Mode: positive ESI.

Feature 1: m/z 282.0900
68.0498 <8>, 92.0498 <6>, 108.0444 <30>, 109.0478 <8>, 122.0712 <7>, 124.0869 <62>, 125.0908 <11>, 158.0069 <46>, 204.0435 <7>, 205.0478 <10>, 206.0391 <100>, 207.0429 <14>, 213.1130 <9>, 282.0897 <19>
Low-mass fragments fit 124.0869 C6H10N3+, 122.0712 C6H8N3+, 108.0444 C6H6NO+, 92.0498 C6H6N+, 68.0498 C4H6N+. Formula: undetermined. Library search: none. Retention time: 2.4 min.

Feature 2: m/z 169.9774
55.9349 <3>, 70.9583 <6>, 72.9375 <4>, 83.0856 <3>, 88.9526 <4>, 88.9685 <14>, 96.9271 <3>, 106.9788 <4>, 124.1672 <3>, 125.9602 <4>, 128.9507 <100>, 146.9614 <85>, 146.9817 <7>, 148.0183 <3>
Likely inorganic or metal-containing ion. Confidence 0.80. Retention time: 2.4 min.

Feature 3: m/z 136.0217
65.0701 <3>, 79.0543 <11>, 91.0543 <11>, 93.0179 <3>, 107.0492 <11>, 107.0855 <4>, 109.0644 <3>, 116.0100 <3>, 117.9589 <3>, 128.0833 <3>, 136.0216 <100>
Formula: undetermined. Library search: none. Retention time: 2.4 min.

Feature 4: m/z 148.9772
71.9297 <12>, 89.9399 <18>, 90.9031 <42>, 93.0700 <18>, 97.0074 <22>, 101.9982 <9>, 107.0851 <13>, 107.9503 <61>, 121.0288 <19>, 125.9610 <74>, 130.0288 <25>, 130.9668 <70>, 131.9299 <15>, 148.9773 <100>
Likely inorganic or metal-containing ion. Confidence 0.80. Retention time: 2.4 min.

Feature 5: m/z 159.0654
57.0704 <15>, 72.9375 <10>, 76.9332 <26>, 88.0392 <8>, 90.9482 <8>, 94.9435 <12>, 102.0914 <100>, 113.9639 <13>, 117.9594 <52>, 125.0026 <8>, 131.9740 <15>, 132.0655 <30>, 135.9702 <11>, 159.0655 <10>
Ion formula probably C7H11O4+. This scan alone may not settle the call. Retention time: 2.4 min.

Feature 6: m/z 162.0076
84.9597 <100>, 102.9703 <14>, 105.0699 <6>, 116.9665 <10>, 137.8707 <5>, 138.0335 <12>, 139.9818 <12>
Likely inorganic or metal-containing ion. Confidence 0.80. Retention time: 2.5 min.

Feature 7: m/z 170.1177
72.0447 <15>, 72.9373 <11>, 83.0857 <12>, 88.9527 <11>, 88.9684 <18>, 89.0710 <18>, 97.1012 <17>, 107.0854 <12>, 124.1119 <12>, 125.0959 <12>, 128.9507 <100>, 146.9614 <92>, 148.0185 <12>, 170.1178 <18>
Composition C9H16NO2+; not identified further. Some main peaks are unassigned, so the spectrum may be mixed. Retention time: 2.5 min.

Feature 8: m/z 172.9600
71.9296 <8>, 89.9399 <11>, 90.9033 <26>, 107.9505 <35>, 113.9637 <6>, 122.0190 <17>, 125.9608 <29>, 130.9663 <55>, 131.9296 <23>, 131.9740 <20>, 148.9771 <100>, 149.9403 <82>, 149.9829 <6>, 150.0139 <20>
Likely inorganic or metal-containing ion. Confidence 0.80. Retention time: 2.6 min.

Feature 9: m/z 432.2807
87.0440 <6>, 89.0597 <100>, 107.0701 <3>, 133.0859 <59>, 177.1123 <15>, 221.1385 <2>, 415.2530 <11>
[M+NH4]+ of C18H38O10, probably Nonaethylene glycol, OCCOCCOCCOCCOCCOCCOCCOCCOCCO. Class: Organooxygen compounds. Confidence 0.88. Retention time: 2.6 min.
Chance of each structure for C18H38O10 [M+NH4]+: Nonaethylene glycol, OCCOCCOCCOCCOCCOCCOCCOCCOCCO, p=0.88 | not listed, p=0.12
Peaks: m/z 87.0440 C4H7O2+ | m/z 89.0597 C4H9O2+ (piece *CCOCCO) | m/z 133.0859 C6H13O3+ (piece *CCOCCOCCO) | m/z 177.1123 C8H17O4+ (piece *CCOCCOCCOCCO) | m/z 415.2530 C18H39O10+ loss of NH3

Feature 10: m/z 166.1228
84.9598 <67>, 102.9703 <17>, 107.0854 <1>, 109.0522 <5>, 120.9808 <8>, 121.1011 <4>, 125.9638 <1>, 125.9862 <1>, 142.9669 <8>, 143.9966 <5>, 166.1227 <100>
Ion formula probably C10H16NO+. Retention time: 2.6 min.

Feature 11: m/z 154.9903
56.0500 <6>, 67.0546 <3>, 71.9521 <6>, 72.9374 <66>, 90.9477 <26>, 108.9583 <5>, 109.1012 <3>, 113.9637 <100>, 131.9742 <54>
Likely inorganic or metal-containing ion. Confidence 0.80. Retention time: 2.6 min.

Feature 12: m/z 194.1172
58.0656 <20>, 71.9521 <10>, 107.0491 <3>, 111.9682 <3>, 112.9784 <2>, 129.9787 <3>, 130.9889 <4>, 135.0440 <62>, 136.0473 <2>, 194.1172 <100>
Ion C11H16NO2+, likely [M]+ of C11H16NO2; structure open. Confidence 0.81. Retention time: 2.6 min.
Chance of each structure for C11H16NO2 [M]+: (4-carboxyphenyl)methyl-trimethylazanium, C[N+](C)(C)Cc1ccc(C(=O)O)cc1, p=0.48 | (3-carboxyphenyl)methyl-trimethylazanium, C[N+](C)(C)Cc1cccc(C(=O)O)c1, p=0.03 | not listed, p=0.49
Peaks: m/z 58.0656 C3H8N+ | m/z 107.0491 C7H7O+ loss of C4H9NO | m/z 135.0440 C8H7O2+ loss of C3H9N | m/z 194.1172 C11H16NO2+ (precursor)

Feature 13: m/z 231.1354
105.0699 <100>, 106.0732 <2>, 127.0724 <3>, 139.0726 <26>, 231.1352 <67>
Tentatively 2-N-[(2-methylphenyl)methyl]-1,3,5-triazine-2,4,6-triamine, Cc1ccccc1CNc1nc(N)nc(N)n1 (C11H14N6, [M+H]+). Confidence 0.51. Retention time: 2.7 min.
Chance of each structure for C11H14N6 [M+H]+: 2-N-[(2-methylphenyl)methyl]-1,3,5-triazine-2,4,6-triamine, Cc1ccccc1CNc1nc(N)nc(N)n1, p=0.51 | 2-N-[(4-methylphenyl)methyl]-1,3,5-triazine-2,4,6-triamine, Cc1ccc(CNc2nc(N)nc(N)n2)cc1, p=0.04 | not listed, p=0.45

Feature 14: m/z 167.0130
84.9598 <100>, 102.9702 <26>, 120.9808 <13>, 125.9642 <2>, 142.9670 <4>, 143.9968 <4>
Likely inorganic or metal-containing ion. Confidence 0.80. Retention time: 2.7 min.

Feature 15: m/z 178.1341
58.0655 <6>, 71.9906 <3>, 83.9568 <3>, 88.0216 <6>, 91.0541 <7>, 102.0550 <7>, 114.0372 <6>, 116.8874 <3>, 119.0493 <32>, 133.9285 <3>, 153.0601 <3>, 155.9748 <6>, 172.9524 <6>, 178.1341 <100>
Ion formula probably C10H16N3+. This spectrum alone may not be enough to confirm it. Retention time: 2.7 min.

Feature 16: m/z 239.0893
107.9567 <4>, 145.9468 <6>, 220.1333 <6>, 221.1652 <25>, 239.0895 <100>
Ion formula probably C10H16NaO5+. Another ion of the same compound would help confirm this. Retention time: 2.8 min.

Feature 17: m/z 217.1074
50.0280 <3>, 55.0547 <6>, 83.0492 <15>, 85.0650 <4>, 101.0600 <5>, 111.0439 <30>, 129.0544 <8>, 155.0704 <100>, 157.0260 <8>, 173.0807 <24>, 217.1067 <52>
Ion C10H17O5+, likely [M+H]+ of C10H16O5; structure open. Confidence 0.81. Retention time: 2.8 min.
Chance of each structure: Lactone G (AA-DEG), O=C1CCCCC(=O)OCCOCCO1 as [M+H]+, p=0.30 | bis(2-hydroxyethyl) hexanedioate, O=C(CCCCC(=O)OCCO)OCCO as [M+H-H2O]+, p=0.17 | not listed, p=0.53
Peaks: m/z 55.0547 C4H7+ | m/z 83.0492 C5H7O+ | m/z 85.0650 C5H9O+ | m/z 101.0600 C5H9O2+ | m/z 111.0439 C6H7O2+ | m/z 129.0544 C6H9O3+ loss of C4H8O2 | m/z 155.0704 C8H11O3+ loss of C2H6O2 | m/z 173.0807 C8H13O4+ loss of C2H4O | m/z 217.1067 C10H17O5+ (precursor)

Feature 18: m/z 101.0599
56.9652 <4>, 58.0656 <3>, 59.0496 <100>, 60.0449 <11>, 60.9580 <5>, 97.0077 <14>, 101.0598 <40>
Ion C5H9O2+, likely [M+H]+ of C5H8O2; structure open. Confidence 0.82. Retention time: 2.8 min.
Chance of each structure: Acetylacetone, CC(=O)CC(C)=O as [M+H]+, p=0.37 | 3-hydroxyisovaleric acid, CC(C)(O)CC(=O)O as [M+H-H2O]+, p=0.04 | Isopropenyl acetate, C=C(C)OC(C)=O as [M+H]+, p=0.04 | not listed, p=0.55
Peaks: m/z 59.0496 C3H7O+ loss of C2H2O | m/z 101.0598 C5H9O2+ (precursor)

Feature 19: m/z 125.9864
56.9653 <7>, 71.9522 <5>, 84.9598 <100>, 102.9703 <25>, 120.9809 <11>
Likely calcium adduct ion: CaC3H4NO2+. Confidence 0.65. Retention time: 2.8 min.

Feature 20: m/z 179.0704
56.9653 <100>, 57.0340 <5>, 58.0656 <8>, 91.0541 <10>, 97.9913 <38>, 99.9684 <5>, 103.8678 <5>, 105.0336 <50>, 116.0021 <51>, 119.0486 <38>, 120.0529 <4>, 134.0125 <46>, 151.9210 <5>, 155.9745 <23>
Ion formula probably C10H11O3+. This spectrum alone may not be enough to confirm it. Retention time: 2.8 min.

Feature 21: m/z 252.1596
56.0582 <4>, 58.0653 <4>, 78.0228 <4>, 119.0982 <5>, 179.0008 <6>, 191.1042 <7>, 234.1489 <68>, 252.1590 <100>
Ion formula probably C14H22NO3+. Confidence 0.84. Retention time: 2.8 min.
Chance of each structure for C14H21NO3 [M+H]+: (2,3-dimethoxyphenyl)-piperidin-4-ylmethanol, COc1cccc(C(O)C2CCNCC2)c1OC, p=0.16 | 3-(2,6-dimethoxyphenyl)-1,5-dimethylpyrrolidin-3-ol, COc1cccc(OC)c1C1(O)CC(C)N(C)C1, p=0.05 | 3-(2,6-dimethoxyphenyl)-1-methylpiperidin-3-ol, COc1cccc(OC)c1C1(O)CCCN(C)C1, p=0.03 | not listed, p=0.76
Peaks: m/z 58.0653 C3H8N+ | m/z 234.1489 C14H20NO2+ loss of H2O | m/z 252.1590 C14H22NO3+ (precursor)

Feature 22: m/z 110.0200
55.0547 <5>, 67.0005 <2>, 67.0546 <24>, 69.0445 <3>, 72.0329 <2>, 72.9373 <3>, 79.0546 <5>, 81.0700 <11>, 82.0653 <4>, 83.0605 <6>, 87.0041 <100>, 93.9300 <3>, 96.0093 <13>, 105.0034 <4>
Formula: undetermined. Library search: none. Retention time: 2.8 min.

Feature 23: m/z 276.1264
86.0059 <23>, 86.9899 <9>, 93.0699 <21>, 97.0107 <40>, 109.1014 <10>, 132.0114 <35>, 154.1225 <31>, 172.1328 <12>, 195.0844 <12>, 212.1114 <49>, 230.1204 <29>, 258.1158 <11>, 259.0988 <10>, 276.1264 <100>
Composition C12H22NO4S+; not identified further. Confidence 1.00. Retention time: 2.8 min.
Peaks: m/z 86.0059 C3H4NS+ | m/z 86.9899 C3H3OS+ | m/z 93.0699 C7H9+ | m/z 97.0107 C5H5S+ | m/z 109.1014 C8H13+ | m/z 132.0114 C4H6NO2S+ | m/z 154.1225 C9H16NO+ | m/z 172.1328 C9H18NO2+ | m/z 195.0844 C11H15OS+ loss of CH7NO3 | m/z 230.1204 C11H20NO2S+ loss of CH2O2 | m/z 258.1158 C12H20NO3S+ loss of H2O | m/z 259.0988 C12H19O4S+ loss of NH3 | m/z 276.1264 C12H22NO4S+ (precursor)

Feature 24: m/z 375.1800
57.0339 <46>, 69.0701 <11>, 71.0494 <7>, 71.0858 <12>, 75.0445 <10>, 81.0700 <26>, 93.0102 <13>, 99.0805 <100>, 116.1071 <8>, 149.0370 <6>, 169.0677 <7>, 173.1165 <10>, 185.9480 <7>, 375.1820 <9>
Low-mass fragments fit 116.1071 C6H14NO+, 99.0805 C6H11O+, 81.0700 C6H9+, 75.0445 C3H7O2+, 71.0858 C5H11+, 71.0494 C4H7O+, 69.0701 C5H9+, 57.0339 C3H5O+. Formula: undetermined. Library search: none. Retention time: 2.8 min.

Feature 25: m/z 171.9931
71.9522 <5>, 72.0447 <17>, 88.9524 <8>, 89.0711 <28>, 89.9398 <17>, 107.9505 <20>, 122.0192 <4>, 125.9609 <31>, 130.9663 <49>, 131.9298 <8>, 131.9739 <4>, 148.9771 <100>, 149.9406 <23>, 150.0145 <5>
Likely inorganic or metal-containing ion. Confidence 0.80. Retention time: 2.9 min.

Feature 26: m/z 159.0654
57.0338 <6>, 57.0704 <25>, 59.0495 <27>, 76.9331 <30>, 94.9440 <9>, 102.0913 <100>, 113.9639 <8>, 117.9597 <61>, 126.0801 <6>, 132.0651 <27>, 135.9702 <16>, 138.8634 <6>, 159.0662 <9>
Likely inorganic or metal-containing ion. This scan alone may not settle the call. Confidence 0.78. Retention time: 2.9 min.

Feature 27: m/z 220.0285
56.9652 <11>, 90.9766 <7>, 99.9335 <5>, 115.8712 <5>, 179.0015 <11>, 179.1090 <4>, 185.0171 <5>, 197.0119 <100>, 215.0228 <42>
Likely metal adduct ion. Confidence 0.87. Retention time: 3.0 min.

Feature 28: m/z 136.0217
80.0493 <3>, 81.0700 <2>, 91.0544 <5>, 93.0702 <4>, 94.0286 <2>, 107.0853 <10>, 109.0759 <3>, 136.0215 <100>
Formula: undetermined. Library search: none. Retention time: 3.0 min.

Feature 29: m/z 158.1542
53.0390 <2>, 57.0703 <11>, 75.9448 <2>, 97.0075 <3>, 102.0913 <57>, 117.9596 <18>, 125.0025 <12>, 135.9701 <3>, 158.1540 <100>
Ion C9H20NO+, likely [M+H]+ of C9H19NO; structure open. This scan alone may not settle the call. Confidence 0.86. Retention time: 3.1 min.
Peaks: m/z 57.0703 C4H9+ | m/z 102.0913 C5H12NO+ loss of C4H8 | m/z 158.1540 C9H20NO+ (precursor)

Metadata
Organism: Homo sapiens
MS platform: Q Exactive
Method: C18 positive mode Q Exactive
Extract: methanol-water (4:1)
Clinical group: sleep deprivation
Material: blood plasma
Time: Visit1
Sampling clock time: 5:20
Dataset: ONR Primary - Human-Plasma
